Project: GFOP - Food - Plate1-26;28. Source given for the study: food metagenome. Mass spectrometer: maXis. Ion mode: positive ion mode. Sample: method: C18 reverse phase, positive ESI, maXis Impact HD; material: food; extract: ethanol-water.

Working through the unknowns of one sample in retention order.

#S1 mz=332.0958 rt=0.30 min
332.0984:35 precursor; 315.0901:11; 314.0856:100 C11H17NNaO8+; 297.0814:6; 296.0719:20; 272.0742:20 C9H15NNaO7+; 270.0901:7; 254.0634:6 C9H13NNaO6+; 252.0845:12 C10H15NNaO5+; 244.0796:12 C8H15NNaO6+; 236.0545:8; 234.0743:6; 228.0833:18; 226.0693:10 C8H13NNaO5+; 217.0561:10 C5H13O9+; 214.0050:15; 211.0594:17; 184.0758:13; 176.0282:6; 154.0558:5; 150.0135:6; 143.0324:16 C4H8NaO4+; 127.0328:25
ID: Tentatively N-acetylneuraminate, CC(=O)NC1C(O)CC(O)(C(=O)O)OC1C(O)C(O)CO (C11H19NO9, [M+Na]+). Class: Organooxygen compounds. (p = 0.64).
Candidates for C11H19NO9 [M+Na]+, with the chance of each: N-acetylneuraminate, CC(=O)NC1C(O)CC(O)(C(=O)O)OC1C(O)C(O)CO (64%) | CC(=O)NC1CC(O)(C(=O)O)OC(C(O)C(O)CO)C1O (3%) | not listed (33%)

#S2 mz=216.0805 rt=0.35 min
216.0790:17 precursor; 189.0680:33; 187.0517:10; 185.0392:9 C7H9N2O2S+; 158.0275:18 C6H8NO2S+; 157.0900:4; 156.0897:100; 156.0135:6; 155.0819:68 C7H11N2O2+; 142.0537:5; 141.0488:30 C6H9N2S+; 141.0204:6; 140.0165:63 C6H6NOS+; 139.0354:6; 129.0464:11; 128.0408:32; 127.0314:13; 116.0711:19 C5H10NO2+; 115.0384:5; 114.0373:51 C5H8NS+; 112.0964:6; 112.0211:41 C5H6NS+; 111.0923:83 C6H11N2+; 96.0687:6; 96.0450:6 C5H6NO+; 85.0287:20 C4H5O2+; 81.0579:19; 70.0657:7 C4H8N+
ID: Tentative composition C8H14N3O2S+. The call may need more than this one scan. (p = 0.80).
Candidates for C8H13N3O2S [M+H]+, with the chance of each: Ovothiol B, CNC(Cc1c(S)ncn1C)C(=O)O (47%) | not listed (53%)

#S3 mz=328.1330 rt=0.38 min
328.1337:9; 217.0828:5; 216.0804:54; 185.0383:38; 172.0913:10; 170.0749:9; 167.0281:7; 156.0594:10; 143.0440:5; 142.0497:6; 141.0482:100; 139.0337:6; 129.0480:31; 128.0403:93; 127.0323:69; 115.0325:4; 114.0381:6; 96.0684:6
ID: Tentative formulas, best first: C14H22N3O4S+, score 0.58. The first would be C14H21N3O4S as [M+H]+. If C14H22N3O4S+: assigned ions: 216.0804 C8H14N3O2S+, 185.0383 C7H9N2O2S+, 172.0913 C7H14N3S+, 170.0749 C7H12N3S+, 167.0281 C7H7N2OS+, 156.0594 C6H10N3S+, 141.0482 C6H9N2S+, 139.0337 C6H7N2S+, 129.0480 C5H9N2S+, 127.0323 C5H7N2S+, 115.0325 C4H7N2S+, 114.0381 C5H8NS+. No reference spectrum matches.

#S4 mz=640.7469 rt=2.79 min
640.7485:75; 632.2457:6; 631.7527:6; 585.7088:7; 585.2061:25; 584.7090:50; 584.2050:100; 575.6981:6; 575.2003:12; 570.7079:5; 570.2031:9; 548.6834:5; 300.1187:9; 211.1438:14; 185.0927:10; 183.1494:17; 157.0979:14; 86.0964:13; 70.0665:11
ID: Small ions: 157.0979 C7H13N2O2+, 86.0964 C5H12N+. No formula scored well. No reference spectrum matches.

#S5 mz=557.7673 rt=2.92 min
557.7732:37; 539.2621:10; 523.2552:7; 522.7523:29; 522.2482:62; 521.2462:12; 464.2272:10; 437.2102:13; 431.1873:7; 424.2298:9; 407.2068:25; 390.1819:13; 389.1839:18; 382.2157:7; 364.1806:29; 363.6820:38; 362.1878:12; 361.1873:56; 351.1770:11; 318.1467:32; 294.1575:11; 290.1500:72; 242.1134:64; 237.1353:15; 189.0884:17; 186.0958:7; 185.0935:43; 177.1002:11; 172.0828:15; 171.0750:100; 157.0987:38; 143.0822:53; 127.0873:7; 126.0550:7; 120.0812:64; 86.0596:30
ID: Small ions: 143.0822 C6H11N2O2+, 127.0873 C6H11N2O+, 126.0550 C6H8NO2+, 120.0812 C8H10N+. Commonly read as 120.0812 (phenylalanine immonium), though other structures fit. No formula scored well. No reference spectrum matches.

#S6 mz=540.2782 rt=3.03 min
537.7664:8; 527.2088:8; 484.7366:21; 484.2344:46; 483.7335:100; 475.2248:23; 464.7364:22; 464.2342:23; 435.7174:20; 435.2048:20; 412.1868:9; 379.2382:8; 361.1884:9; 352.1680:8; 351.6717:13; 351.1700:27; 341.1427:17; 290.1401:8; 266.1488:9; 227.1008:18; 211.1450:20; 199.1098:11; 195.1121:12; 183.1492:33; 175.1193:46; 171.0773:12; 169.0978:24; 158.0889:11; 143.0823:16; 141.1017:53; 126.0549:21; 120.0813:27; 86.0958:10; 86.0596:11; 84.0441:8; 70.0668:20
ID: Small ions: 171.0773 C7H11N2O3+, 169.0978 C8H13N2O2+, 143.0823 C6H11N2O2+, 126.0549 C6H8NO2+, 120.0813 C8H10N+, 84.0441 C4H6NO+. Commonly read as 120.0813 (phenylalanine immonium), though other structures fit. No formula scored well. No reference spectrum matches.

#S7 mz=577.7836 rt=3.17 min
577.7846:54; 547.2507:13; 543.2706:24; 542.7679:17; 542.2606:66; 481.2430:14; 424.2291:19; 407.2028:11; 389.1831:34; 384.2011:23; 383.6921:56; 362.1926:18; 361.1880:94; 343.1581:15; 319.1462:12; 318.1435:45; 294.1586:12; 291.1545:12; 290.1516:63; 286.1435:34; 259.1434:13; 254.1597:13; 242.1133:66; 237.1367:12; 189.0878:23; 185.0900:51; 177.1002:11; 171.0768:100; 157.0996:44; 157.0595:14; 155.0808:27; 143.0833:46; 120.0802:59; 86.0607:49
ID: Small ions: 171.0768 C7H11N2O3+, 86.0607 C4H8NO+. No formula scored well. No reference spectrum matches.

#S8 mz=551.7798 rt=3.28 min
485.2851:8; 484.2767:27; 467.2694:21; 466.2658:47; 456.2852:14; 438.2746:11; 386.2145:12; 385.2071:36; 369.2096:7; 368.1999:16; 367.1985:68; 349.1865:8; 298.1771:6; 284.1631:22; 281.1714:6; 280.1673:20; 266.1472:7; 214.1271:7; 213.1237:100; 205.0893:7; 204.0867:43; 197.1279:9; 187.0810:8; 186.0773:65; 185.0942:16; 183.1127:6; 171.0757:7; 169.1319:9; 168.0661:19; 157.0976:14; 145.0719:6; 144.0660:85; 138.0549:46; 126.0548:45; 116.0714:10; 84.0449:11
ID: Small ions: 168.0661 C8H10NO3+, 157.0976 C7H13N2O2+, 144.0660 C6H10NO3+, 138.0549 C7H8NO2+, 126.0548 C6H8NO2+, 84.0449 C4H6NO+. No formula scored well. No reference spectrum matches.
